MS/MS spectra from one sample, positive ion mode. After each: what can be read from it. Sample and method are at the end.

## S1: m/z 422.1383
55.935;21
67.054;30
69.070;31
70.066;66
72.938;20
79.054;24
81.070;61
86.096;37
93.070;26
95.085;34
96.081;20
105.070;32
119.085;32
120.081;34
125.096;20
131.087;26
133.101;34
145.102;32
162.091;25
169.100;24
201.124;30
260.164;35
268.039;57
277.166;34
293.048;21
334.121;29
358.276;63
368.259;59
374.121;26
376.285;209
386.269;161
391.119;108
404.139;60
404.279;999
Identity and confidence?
Small ions: 81.070 C6H9+, 70.066 C4H8N+. No confident formula. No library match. The spectrum may be mixed. Elutes at 8.7 min. Energy setting: 32.

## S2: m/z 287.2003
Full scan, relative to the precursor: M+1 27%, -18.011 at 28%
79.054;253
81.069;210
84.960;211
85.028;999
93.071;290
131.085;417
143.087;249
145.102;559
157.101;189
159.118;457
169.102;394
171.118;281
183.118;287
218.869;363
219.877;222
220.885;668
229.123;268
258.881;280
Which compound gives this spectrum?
Small ions: 169.102 C13H13+, 157.101 C12H13+, 131.085 C10H11+, 85.028 C4H5O2+, 79.054 C6H7+. No confident formula. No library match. Elutes at 8.7 min. Energy setting: 32.

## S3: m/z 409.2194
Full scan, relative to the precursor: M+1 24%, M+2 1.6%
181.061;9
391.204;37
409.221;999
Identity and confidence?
Best ion formula, uncertain: C20H34NaO7+. A better scan would help confirm this. Elutes at 8.7 min. Energy setting: 32.

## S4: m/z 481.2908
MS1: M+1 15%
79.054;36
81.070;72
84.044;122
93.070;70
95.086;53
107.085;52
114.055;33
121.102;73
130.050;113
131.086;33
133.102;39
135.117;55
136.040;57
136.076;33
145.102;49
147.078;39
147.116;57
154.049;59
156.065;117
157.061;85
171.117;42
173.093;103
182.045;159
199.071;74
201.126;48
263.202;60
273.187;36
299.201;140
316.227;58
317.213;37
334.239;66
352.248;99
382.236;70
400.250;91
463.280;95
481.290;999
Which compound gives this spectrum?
Best ion formula, uncertain: C25H41N2O7+. Elutes at 8.6 min. Energy setting: 32.
Peaks: 79.054 C6H7+; 81.070 C6H9+; 84.044 C4H6NO+; 93.070 C7H9+; 95.086 C7H11+; 107.085 C8H11+; 114.055 C5H8NO2+; 121.102 C9H13+; 130.050 C5H8NO3+; 131.086 C10H11+; 133.102 C10H13+; 135.117 C10H15+; 136.040 C7H6NO2+; 136.076 C8H10NO+; 145.102 C11H13+; 147.116 C11H15+; 154.049 C7H8NO3+; 156.065 C7H10NO3+; 157.061 C6H9N2O3+; 171.117 C13H15+; 173.093 C7H13N2O3+; 182.045 C8H8NO4+; 199.071 C8H11N2O4+; 299.201 C20H27O2+; 316.227 C20H30NO2+; 334.239 C20H32NO3+; 352.248 C20H34NO4+; 382.236 C21H34O6+•; 400.250 C24H34NO4+ (loss of CH7NO3); 463.280 C25H39N2O6+ (loss of H2O); 481.290 C25H41N2O7+ precursor

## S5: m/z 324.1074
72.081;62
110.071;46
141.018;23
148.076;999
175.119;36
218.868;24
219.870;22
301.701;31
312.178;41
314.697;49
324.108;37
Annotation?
C15H18NO7+; most likely C15H17NO7 as [M+H]+. No structure assigned. The spectrum may be mixed. Elutes at 8.7 min. Energy setting: 32.
Peaks: 72.081 C4H10N+; 148.076 C9H10NO+; 324.108 C15H18NO7+ precursor

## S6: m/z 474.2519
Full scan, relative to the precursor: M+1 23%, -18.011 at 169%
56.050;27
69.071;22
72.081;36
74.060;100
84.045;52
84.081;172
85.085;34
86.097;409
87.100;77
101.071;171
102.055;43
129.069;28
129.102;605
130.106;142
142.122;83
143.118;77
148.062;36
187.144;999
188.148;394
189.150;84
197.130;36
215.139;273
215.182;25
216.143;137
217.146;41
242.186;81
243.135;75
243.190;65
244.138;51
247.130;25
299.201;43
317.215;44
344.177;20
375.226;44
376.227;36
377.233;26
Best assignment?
Ion formula C23H40NO7S+; adduct and structure open. A better scan would help confirm this. Much of the strong signal is not assigned to this ion. Elutes at 8.7 min. Energy setting: 32.

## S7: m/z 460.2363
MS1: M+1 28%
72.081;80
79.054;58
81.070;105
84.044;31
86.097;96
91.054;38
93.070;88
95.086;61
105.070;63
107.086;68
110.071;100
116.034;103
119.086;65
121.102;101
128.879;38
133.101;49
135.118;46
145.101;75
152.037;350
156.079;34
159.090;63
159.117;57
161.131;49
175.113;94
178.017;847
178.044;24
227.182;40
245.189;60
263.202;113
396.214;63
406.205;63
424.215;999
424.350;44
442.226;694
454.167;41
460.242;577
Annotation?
Losses from the precursor: H2O to 442.226, 2 H2O to 424.215. Small ions: 159.117 C12H15+, 145.101 C11H13+, 121.102 C9H13+, 119.086 C9H11+, 116.034 C4H6NO3+, 110.071 C5H8N3+, 107.086 C8H11+, 105.070 C8H9+, 93.070 C7H9+, 86.097 C5H12N+, 81.070 C6H9+, 79.054 C6H7+, 72.081 C4H10N+. Ranked ion formulas (unconfirmed): C25H35ClN3O3+ (94% of fragment height). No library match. Elutes at 8.6 min. Energy setting: 32.

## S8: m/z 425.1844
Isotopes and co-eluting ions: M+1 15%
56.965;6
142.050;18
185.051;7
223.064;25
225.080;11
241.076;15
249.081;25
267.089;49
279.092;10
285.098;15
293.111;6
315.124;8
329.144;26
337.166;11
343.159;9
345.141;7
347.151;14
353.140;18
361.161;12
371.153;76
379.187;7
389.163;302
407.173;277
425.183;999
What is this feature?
Losses from the precursor: H2O to 407.173, 2 H2O to 389.163, 3 H2O to 371.153. Small ions: 142.050 C6H8NO3+. No confident formula. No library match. Elutes at 8.7 min. Energy setting: 32.

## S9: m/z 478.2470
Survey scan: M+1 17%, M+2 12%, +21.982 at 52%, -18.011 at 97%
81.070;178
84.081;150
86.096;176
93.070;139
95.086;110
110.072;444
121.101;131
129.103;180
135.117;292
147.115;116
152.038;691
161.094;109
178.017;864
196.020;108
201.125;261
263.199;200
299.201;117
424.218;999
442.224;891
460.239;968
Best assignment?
Small ions: 135.117 C10H15+, 129.103 C6H13N2O+, 121.101 C9H13+, 110.072 C5H8N3+, 95.086 C7H11+, 93.070 C7H9+, 86.096 C5H12N+, 84.081 C5H10N+, 81.070 C6H9+. Commonly read as 110.072 (histidine immonium), 86.096 (leucine or isoleucine immonium), 84.081 (lysine or pipecolate immonium), though other structures fit. No confident formula. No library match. Elutes at 8.6 min. Energy setting: 32.

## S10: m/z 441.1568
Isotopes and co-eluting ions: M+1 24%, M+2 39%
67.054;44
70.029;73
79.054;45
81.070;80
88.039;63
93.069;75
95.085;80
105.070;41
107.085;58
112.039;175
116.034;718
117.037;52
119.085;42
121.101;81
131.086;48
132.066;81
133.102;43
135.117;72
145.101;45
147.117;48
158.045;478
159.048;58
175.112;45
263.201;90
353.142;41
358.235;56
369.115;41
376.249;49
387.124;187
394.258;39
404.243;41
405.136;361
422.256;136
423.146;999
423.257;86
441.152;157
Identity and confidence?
Losses from the precursor: H2O to 423.146, 2 H2O to 405.136. Small ions: 158.045 C6H8NO4+, 135.117 C10H15+, 132.066 C5H10NO3+, 121.101 C9H13+, 116.034 C4H6NO3+, 112.039 C5H6NO2+, 107.085 C8H11+, 93.069 C7H9+, 88.039 C3H6NO2+, 81.070 C6H9+, 70.029 C3H4NO+. Ranked ion formulas (unconfirmed): C24H26ClN2O4+ (78% of fragment height); C25H21N4O4+ (78% of fragment height). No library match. Elutes at 8.7 min. Energy setting: 32.

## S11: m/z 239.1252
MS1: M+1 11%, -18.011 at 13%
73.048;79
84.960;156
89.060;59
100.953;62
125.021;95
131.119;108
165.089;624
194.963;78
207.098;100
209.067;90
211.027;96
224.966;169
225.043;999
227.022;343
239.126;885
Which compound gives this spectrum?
Likely siloxane background ion. Elutes at 8.7 min. Energy setting: 32.

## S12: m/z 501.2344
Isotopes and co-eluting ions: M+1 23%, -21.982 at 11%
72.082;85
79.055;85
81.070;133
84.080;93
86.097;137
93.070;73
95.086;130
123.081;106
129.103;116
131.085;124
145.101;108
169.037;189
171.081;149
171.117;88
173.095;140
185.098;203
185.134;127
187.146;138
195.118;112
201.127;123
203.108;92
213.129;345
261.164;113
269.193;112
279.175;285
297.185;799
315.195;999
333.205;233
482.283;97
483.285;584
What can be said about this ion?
Small ions: 171.117 C13H15+, 145.101 C11H13+, 129.103 C6H13N2O+, 123.081 C8H11O+, 95.086 C7H11+, 93.070 C7H9+, 86.097 C5H12N+, 84.080 C5H10N+, 81.070 C6H9+, 79.055 C6H7+. No confident formula. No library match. Elutes at 8.7 min. Energy setting: 32.

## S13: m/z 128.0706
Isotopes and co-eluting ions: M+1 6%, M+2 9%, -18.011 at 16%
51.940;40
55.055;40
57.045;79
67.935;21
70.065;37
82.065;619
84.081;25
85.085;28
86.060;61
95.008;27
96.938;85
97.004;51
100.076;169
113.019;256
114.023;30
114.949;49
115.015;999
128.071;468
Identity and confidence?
Ion formula C6H10NO2+; adduct and structure open. Elutes at 8.6 min. Energy setting: 32.

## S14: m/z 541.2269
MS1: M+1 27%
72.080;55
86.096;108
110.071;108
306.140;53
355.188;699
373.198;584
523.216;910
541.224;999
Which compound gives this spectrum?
Losses from the precursor: H2O to 523.216. Small ions: 110.071 C5H8N3+, 86.096 C5H12N+. Ranked ion formulas (unconfirmed): C25H32F3N4O6+ (94% of fragment height); C25H34N4NaO8+ (94% of fragment height). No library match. Elutes at 8.7 min. Energy setting: 32.

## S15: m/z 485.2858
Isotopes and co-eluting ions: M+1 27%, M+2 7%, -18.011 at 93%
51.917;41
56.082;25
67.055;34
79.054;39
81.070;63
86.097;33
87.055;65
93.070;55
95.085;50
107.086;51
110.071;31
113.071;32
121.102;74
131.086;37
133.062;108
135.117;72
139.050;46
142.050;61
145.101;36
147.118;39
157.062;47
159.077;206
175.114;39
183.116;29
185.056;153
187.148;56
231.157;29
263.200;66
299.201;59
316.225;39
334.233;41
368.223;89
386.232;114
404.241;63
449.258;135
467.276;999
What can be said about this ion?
C24H41N2O8+; most likely C24H40N2O8 as [M+H]+. No structure assigned. Elutes at 8.6 min. Energy setting: 32.
Peaks: 81.070 C6H9+; 87.055 C3H7N2O+; 93.070 C7H9+; 95.085 C7H11+; 107.086 C8H11+; 121.102 C9H13+; 133.062 C4H9N2O3+; 135.117 C10H15+; 139.050 C6H7N2O2+; 142.050 C6H8NO3+; 157.062 C6H9N2O3+; 159.077 C6H11N2O3+; 185.056 C7H9N2O4+; 187.148 C14H19+; 263.200 C17H27O2+; 368.223 C23H30NO3+; 386.232 C23H32NO4+ (loss of CH9NO4); 467.276 C24H39N2O7+ (loss of H2O)

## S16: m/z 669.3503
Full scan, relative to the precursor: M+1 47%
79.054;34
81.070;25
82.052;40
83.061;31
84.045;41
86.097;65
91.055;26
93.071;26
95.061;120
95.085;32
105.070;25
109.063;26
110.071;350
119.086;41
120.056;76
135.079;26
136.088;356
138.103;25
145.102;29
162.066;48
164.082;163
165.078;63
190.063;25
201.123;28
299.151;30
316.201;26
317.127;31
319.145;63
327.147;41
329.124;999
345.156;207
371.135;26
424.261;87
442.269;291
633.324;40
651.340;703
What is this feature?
Losses from the precursor: H2O to 651.340. Small ions: 120.056 C6H6N3+, 110.071 C5H8N3+, 95.061 C5H7N2+, 86.097 C5H12N+. Commonly read as 110.071 (histidine immonium), though other structures fit. Ranked ion formulas (unconfirmed): C35H49N4O9+ (97% of fragment height). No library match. Elutes at 8.6 min. Energy setting: 32.

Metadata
Instrument: Thermo Q Exactive HF-X Orbitrap
Run type: pooled QC
Sample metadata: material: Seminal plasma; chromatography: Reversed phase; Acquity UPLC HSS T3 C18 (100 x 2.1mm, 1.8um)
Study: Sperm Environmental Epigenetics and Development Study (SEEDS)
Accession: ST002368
